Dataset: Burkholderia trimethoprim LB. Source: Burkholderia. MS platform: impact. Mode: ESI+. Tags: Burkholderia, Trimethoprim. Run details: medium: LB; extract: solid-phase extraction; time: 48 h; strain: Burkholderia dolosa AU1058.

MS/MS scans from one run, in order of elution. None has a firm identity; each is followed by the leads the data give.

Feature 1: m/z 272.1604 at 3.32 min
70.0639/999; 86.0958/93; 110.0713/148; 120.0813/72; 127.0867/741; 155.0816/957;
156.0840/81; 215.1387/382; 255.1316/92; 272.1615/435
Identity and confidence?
Composition C12H22N3O4+; not identified further. Likely class: Polypeptides.
Annotated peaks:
86.0958 C5H12N+ (C7H10N2O4 lost)
110.0713 C5H8N3+ (C7H14O4 lost)
127.0867 C6H11N2O+ (C6H11NO3 lost)
155.0816 C7H11N2O2+ (C5H11NO2 lost)
215.1387 C10H19N2O3+ (C2H3NO lost)
272.1615 precursor

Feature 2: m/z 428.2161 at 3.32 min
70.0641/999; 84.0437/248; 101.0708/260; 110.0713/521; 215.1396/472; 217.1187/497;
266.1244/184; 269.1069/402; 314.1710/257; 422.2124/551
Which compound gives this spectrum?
By mass alone: 110.0713 C5H8N3+, 101.0708 C4H9N2O+. Possible markers: 110.0713 (histidine immonium).

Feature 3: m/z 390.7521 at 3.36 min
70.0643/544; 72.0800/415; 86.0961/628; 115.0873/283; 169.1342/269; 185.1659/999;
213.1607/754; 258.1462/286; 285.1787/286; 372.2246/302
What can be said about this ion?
By mass alone: 169.1342 C9H17N2O+, 115.0873 C5H11N2O+, 86.0961 C5H12N+. Possible markers: 86.0961 (leucine or isoleucine immonium).

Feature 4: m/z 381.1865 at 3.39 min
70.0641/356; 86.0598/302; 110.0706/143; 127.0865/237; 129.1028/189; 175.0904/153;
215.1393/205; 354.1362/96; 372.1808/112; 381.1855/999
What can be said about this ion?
By mass alone: 129.1028 C6H13N2O+, 86.0598 C4H8NO+.

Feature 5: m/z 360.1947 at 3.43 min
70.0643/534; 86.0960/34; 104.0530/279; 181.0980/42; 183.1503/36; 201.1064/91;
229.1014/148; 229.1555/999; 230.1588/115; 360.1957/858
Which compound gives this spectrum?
C16H30N3O4S+; most likely C16H29N3O4S as [M+H]+. No structure assigned.
Structure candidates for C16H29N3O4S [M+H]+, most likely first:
Met-Pro-Leu, CSCCC(N)C(=O)N1CCCC1C(=O)NC(CC(C)C)C(=O)O: 20%
Met-Pro-Ile, CCC(C)C(NC(=O)C1CCCN1C(=O)C(N)CCSC)C(=O)O: 17%
something else: 63%
Annotated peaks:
70.0643 C4H8N+
104.0530 C4H10NS+
181.0980 C9H13N2O2+ (C7H17NO2S lost)
201.1064 C9H17N2OS+ (C7H13NO3 lost)
229.1014 C10H17N2O2S+ (C6H13NO2 lost)
360.1957 precursor

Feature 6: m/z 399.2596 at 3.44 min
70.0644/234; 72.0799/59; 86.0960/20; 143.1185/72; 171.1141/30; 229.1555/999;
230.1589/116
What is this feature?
Tentatively CCC(C)C(NC(=O)C1CCCN1C(=O)C(NC(=O)C(C)N)C(C)C)C(=O)O or a related isomer (C19H34N4O5, [M+H]+).
Structure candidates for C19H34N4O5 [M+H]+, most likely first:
CCC(C)C(NC(=O)C1CCCN1C(=O)C(NC(=O)C(C)N)C(C)C)C(=O)O: 36%
CC(C)CC(NC(=O)C1CCCN1C(=O)C(NC(=O)C(C)N)C(C)C)C(=O)O (in silico): 3%
something else: 61%
Annotated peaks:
70.0644 C4H8N+
143.1185 C7H15N2O+

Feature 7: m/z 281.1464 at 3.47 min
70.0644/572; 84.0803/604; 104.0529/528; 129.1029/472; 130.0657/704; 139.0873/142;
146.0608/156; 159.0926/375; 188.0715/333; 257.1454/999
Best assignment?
By mass alone: 139.0873 C7H11N2O+, 129.1029 C6H13N2O+, 84.0803 C5H10N+. Possible markers: 84.0803 (lysine or pipecolate immonium).

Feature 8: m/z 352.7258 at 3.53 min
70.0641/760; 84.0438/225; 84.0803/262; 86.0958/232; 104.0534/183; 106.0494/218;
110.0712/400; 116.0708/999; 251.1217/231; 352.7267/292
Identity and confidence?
By mass alone: 116.0708 C5H10NO2+, 110.0712 C5H8N3+, 106.0494 C3H8NO3+, 84.0803 C5H10N+. Possible markers: 110.0712 (histidine immonium), 84.0803 (lysine or pipecolate immonium).

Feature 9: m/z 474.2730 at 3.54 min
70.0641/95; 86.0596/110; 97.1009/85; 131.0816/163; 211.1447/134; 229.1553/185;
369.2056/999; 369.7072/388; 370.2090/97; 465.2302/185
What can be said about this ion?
By mass alone: 131.0816 C5H11N2O2+, 97.1009 C7H13+, 86.0596 C4H8NO+.

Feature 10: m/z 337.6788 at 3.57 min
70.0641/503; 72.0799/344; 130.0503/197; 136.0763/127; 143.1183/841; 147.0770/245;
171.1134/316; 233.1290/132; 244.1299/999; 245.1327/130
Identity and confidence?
By mass alone: 136.0763 C8H10NO+, 130.0503 C5H8NO3+.

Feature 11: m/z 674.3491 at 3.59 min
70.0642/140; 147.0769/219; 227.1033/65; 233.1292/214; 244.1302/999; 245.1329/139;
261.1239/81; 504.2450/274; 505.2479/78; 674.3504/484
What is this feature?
Tentatively CC(N)C(=O)NC(C(=O)N1CCCC1C(=O)NC(Cc1ccc(O)cc1)C(=O)N1CCCC1C(=O)NC(CCC(N)=O)C(=O)O)C(C)C or a related isomer (C32H47N7O9, [M+H]+).
Structure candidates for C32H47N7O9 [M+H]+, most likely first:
CC(N)C(=O)NC(C(=O)N1CCCC1C(=O)NC(Cc1ccc(O)cc1)C(=O)N1CCCC1C(=O)NC(CCC(N)=O)C(=O)O)C(C)C: 19%
something else: 81%
Annotated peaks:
147.0769 C5H11N2O3+
227.1033 C10H15N2O4+
233.1292 C13H17N2O2+
261.1239 C14H17N2O3+
504.2450 C24H34N5O7+ (C8H14N2O2 lost)
674.3504 precursor

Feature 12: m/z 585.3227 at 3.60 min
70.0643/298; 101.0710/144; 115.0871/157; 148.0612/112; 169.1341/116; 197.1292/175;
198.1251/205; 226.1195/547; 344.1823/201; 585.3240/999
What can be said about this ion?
Tentatively CC(C)CC(NC(=O)C(CCC(N)=O)NC(=O)C1CCCN1C(=O)C(N)C(C)C)C(=O)NC(CCC(=O)O)C(=O)O or a related isomer (C26H44N6O9, [M+H]+).
Structure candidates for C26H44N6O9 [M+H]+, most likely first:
CC(C)CC(NC(=O)C(CCC(N)=O)NC(=O)C1CCCN1C(=O)C(N)C(C)C)C(=O)NC(CCC(=O)O)C(=O)O: 14%
something else: 86%
Annotated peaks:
101.0710 C4H9N2O+
115.0871 C5H11N2O+
169.1341 C9H17N2O+
197.1292 C10H17N2O2+
198.1251 C9H16N3O2+
226.1195 C10H16N3O3+
344.1823 C15H26N3O6+
585.3240 precursor

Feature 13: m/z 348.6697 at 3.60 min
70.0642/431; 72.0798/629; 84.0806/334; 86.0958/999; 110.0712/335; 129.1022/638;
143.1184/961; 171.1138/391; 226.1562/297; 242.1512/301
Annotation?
By mass alone: 143.1184 C7H15N2O+, 129.1022 C6H13N2O+, 110.0712 C5H8N3+, 84.0806 C5H10N+. Possible markers: 110.0712 (histidine immonium), 84.0806 (lysine or pipecolate immonium).

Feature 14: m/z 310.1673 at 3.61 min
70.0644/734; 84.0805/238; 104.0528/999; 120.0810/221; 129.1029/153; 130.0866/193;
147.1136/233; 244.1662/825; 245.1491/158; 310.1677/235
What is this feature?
By mass alone: 130.0866 C6H12NO2+, 129.1029 C6H13N2O+, 84.0805 C5H10N+. Possible markers: 84.0805 (lysine or pipecolate immonium).

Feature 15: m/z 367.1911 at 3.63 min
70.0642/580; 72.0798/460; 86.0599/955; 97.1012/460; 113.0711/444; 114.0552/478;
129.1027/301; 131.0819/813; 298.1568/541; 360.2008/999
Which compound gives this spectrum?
By mass alone: 131.0819 C5H11N2O2+, 129.1027 C6H13N2O+, 114.0552 C5H8NO2+, 113.0711 C5H9N2O+, 97.1012 C7H13+, 86.0599 C4H8NO+.

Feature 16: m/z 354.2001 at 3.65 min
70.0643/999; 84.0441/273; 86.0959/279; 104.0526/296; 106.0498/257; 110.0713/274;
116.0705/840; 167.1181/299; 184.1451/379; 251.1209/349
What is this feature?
By mass alone: 167.1181 C9H15N2O+, 116.0705 C5H10NO2+, 110.0713 C5H8N3+, 106.0498 C3H8NO3+, 84.0441 C4H6NO+. Possible markers: 110.0713 (histidine immonium), 84.0441 (glutamate or glutamine fragment).

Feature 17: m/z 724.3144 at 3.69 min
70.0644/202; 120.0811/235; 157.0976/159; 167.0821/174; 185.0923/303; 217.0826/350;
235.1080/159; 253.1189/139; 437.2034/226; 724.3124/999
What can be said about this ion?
C31H46N7O13+; most likely C31H45N7O13 as [M+H]+. No structure assigned.
Annotated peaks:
70.0644 C4H8N+
157.0976 C7H13N2O2+
167.0821 C8H11N2O2+
185.0923 C8H13N2O3+
217.0826 C8H13N2O5+
235.1080 C12H15N2O3+
253.1189 C12H17N2O4+
724.3124 precursor

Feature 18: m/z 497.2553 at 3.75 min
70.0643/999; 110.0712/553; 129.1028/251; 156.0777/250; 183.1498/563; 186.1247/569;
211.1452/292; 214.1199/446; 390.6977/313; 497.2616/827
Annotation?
By mass alone: 129.1028 C6H13N2O+, 110.0712 C5H8N3+. Possible markers: 110.0712 (histidine immonium).

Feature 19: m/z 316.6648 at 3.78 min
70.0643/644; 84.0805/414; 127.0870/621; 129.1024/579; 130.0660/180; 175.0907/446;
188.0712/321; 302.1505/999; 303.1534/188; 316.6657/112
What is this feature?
By mass alone: 84.0805 C5H10N+. Possible markers: 84.0805 (lysine or pipecolate immonium).

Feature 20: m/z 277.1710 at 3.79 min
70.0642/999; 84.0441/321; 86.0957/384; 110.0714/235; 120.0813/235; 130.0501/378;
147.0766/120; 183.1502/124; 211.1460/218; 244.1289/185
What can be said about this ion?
No annotation.

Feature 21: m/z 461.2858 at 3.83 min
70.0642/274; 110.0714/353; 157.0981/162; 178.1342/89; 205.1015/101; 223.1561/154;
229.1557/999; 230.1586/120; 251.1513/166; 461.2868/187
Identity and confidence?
By mass alone: 110.0714 C5H8N3+. Possible markers: 110.0714 (histidine immonium).

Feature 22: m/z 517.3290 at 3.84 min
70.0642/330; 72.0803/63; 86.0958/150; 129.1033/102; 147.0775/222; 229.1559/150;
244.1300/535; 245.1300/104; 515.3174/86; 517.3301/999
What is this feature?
By mass alone: 72.0803 C4H10N+.

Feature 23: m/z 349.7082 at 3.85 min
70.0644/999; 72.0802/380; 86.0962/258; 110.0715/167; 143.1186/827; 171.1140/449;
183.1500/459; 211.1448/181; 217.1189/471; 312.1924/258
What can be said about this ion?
By mass alone: 143.1186 C7H15N2O+, 110.0715 C5H8N3+, 86.0962 C5H12N+. Possible markers: 110.0715 (histidine immonium), 86.0962 (leucine or isoleucine immonium).

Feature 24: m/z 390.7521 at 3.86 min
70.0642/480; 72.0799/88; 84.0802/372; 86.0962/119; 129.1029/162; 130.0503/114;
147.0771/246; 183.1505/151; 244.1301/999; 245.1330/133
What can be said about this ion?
By mass alone: 147.0771 C5H11N2O3+, 130.0503 C5H8NO3+, 129.1029 C6H13N2O+, 86.0962 C5H12N+.

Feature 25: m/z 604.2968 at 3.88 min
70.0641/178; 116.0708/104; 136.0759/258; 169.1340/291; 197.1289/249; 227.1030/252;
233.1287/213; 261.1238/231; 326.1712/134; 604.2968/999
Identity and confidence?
[M+H]+ of C29H41N5O9; probably beta-casochemotide-1, CC(C)C(NC(=O)C1CCCN1C(=O)C(N)Cc1ccc(O)cc1)C(=O)NC(CCC(=O)O)C(=O)N1CCCC1C(=O)O or a near isomer. Likely class: Polypeptides.
Structure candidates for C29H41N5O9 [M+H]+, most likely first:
beta-casochemotide-1, CC(C)C(NC(=O)C1CCCN1C(=O)C(N)Cc1ccc(O)cc1)C(=O)NC(CCC(=O)O)C(=O)N1CCCC1C(=O)O: 77%
something else: 23%
Annotated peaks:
116.0708 C5H10NO2+
136.0759 C8H10NO+
169.1340 C9H17N2O+
197.1289 C10H17N2O2+
227.1030 C10H15N2O4+
233.1287 C13H17N2O2+
261.1238 C14H17N2O3+
326.1712 C15H24N3O5+
604.2968 precursor

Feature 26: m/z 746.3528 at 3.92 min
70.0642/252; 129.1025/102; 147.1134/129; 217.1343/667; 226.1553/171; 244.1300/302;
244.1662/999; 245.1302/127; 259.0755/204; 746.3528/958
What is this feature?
C35H52N7O9S+; most likely C35H51N7O9S as [M+H]+. No structure assigned.
Structure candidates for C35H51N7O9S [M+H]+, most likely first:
CS(=O)CCC(NC(=O)C1CCC(=O)N1)C(=O)N1CCCC1C(=O)NC(Cc1ccccc1)C(=O)N1CCCC1C(=O)NC(CCCCN)C(=O)O (in silico): 20%
something else: 80%
Annotated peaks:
129.1025 C6H13N2O+
147.1134 C6H15N2O2+
217.1343 C13H17N2O+
226.1553 C11H20N3O2+
244.1300 C10H18N3O4+
244.1662 C11H22N3O3+
746.3528 precursor

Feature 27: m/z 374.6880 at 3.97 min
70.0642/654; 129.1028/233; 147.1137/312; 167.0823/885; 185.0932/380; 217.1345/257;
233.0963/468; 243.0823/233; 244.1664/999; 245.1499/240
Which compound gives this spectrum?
By mass alone: 167.0823 C8H11N2O2+, 147.1137 C6H15N2O2+, 129.1028 C6H13N2O+.

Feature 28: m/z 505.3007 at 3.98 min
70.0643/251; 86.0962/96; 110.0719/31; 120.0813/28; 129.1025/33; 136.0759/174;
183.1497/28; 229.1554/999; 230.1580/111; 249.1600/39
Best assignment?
Tentatively CCC(C)C(NC(=O)C1CCCN1C(=O)C(NC(=O)C(N)Cc1ccc(O)cc1)C(C)CC)C(=O)O or a related isomer (C26H40N4O6, [M+H]+).
Annotated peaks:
86.0962 C5H12N+
136.0759 C8H10NO+

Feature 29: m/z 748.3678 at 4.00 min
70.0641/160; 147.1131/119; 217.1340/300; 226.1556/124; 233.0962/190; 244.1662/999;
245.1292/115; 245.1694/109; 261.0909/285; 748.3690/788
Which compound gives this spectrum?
[M+H]+ of C35H53N7O9S; probably CSCCC(NC(=O)C(N)CCC(=O)O)C(=O)N1CCCC1C(=O)NC(Cc1ccccc1)C(=O)N1CCCC1C(=O)NC(CCCCN)C(=O)O or a near isomer. Likely class: Polypeptides.
Structure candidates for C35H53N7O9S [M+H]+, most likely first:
CSCCC(NC(=O)C(N)CCC(=O)O)C(=O)N1CCCC1C(=O)NC(Cc1ccccc1)C(=O)N1CCCC1C(=O)NC(CCCCN)C(=O)O: 77%
something else: 23%
Annotated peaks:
147.1131 C6H15N2O2+
217.1340 C13H17N2O+
226.1556 C11H20N3O2+
244.1662 C11H22N3O3+
245.1292 C14H17N2O2+
748.3690 precursor

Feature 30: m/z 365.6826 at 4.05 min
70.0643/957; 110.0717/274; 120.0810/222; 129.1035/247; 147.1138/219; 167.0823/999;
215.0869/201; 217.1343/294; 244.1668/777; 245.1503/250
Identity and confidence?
By mass alone: 110.0717 C5H8N3+. Possible markers: 110.0717 (histidine immonium).
